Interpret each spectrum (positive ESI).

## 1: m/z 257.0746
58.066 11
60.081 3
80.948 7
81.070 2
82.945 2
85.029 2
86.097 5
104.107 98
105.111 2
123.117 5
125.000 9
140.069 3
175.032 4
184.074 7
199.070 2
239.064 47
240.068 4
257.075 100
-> [M+Na]+ of C8H14N2O6; best candidate, uncertain: Ethylenediaminetriacetic acid, O=C(O)CNCCN(CC(=O)O)CC(=O)O. Likely class: Carboxylic acids and derivatives. Another ion of the same compound would help confirm this. It comes off at 56 s.
Peak formulas, by exact mass: m/z 257.075 C8H14N2NaO6+ (precursor); m/z 239.064 C8H12N2NaO5+ loss of H2O; m/z 104.107 C5H14NO+ loss of C3NNaO5; m/z 86.097 C5H12N+ loss of C3H2NNaO6; m/z 58.066 C3H8N+ loss of C5H6NNaO6

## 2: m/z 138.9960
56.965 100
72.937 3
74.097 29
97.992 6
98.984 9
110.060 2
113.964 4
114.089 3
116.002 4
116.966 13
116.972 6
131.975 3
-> Likely inorganic or metal-containing ion. It comes off at 95 s.

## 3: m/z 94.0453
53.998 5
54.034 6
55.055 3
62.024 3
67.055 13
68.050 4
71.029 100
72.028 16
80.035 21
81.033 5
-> Unassigned. It comes off at 127 s.

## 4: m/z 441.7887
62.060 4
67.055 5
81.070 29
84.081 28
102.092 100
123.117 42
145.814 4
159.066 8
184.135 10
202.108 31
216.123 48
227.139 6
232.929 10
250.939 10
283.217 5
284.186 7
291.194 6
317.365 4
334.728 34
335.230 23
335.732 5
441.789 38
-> Small ions: 123.117 C9H15+, 84.081 C5H10N+, 81.070 C6H9+. Possible markers: 84.081 (lysine or pipecolate immonium). It comes off at 142 s.

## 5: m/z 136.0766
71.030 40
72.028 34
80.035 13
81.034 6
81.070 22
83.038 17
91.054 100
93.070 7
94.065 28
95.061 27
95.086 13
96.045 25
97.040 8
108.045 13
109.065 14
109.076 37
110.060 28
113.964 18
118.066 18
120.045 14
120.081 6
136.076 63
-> Best ion formula, uncertain: C8H10NO+. It comes off at 167 s.
Peak formulas, by exact mass: m/z 136.076 C8H10NO+ (precursor); m/z 120.045 C7H6NO+ loss of CH4; m/z 118.066 C8H8N+ loss of H2O; m/z 110.060 C6H8NO+ loss of C2H2; m/z 109.065 C7H9O+ loss of HCN; m/z 108.045 C6H6NO+ loss of C2H4; m/z 96.045 C5H6NO+ loss of C3H4; m/z 94.065 C6H8N+ loss of C2H2O; m/z 93.070 C7H9+ loss of HNCO; m/z 91.054 C7H7+ loss of CH3NO; m/z 81.070 C6H9+ loss of C2HNO; m/z 81.034 C5H5O+ loss of C3H5N

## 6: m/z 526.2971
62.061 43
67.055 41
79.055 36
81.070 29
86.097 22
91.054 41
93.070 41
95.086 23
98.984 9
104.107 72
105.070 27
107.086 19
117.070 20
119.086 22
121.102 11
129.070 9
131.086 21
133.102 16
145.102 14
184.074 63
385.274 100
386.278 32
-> Best ion formula, uncertain: C27H45NO7P+. A better scan would help confirm this. It comes off at 299 s.
Peak formulas, by exact mass: m/z 385.274 C25H37O3+ loss of C2H8NO4P; m/z 184.074 C5H15NO4P+; m/z 145.102 C11H13+; m/z 133.102 C10H13+; m/z 131.086 C10H11+; m/z 129.070 C10H9+; m/z 121.102 C9H13+; m/z 119.086 C9H11+; m/z 117.070 C9H9+; m/z 107.086 C8H11+; m/z 105.070 C8H9+; m/z 104.107 C5H14NO+; m/z 98.984 H4O4P+; m/z 95.086 C7H11+; m/z 93.070 C7H9+; m/z 91.054 C7H7+; m/z 86.097 C5H12N+; m/z 81.070 C6H9+; m/z 79.055 C6H7+; m/z 67.055 C5H7+; m/z 62.061 C2H8NO+

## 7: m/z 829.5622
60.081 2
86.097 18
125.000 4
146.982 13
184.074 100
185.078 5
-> Best ion formula, uncertain: C46H80NNaO8P+. The selected precursor is its M+1 isotope peak. It comes off at 345 s.

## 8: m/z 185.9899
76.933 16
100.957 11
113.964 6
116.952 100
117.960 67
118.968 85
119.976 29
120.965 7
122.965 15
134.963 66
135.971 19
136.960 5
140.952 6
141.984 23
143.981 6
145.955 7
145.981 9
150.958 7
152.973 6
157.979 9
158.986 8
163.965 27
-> Likely inorganic or metal-containing ion. It comes off at 463 s.

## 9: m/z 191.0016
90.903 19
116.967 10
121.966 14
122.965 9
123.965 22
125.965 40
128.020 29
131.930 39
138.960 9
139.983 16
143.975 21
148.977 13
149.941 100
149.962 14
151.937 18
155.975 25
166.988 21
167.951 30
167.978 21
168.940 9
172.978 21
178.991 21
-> Likely inorganic or metal-containing ion. It comes off at 492 s.

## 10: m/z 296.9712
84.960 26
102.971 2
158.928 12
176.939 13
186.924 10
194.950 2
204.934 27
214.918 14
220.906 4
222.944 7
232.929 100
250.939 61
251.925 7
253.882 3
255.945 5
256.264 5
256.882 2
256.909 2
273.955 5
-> Likely inorganic or metal-containing ion. It comes off at 540 s.

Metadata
Sample origin: Mus musculus
Mass spectrometer: Q Exactive
Preparation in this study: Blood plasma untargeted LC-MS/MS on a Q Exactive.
Material: blood plasma
Time: 10 weeks
Data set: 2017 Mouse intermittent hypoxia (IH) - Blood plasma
Keywords: intermittent hypoxia, Blood plasma
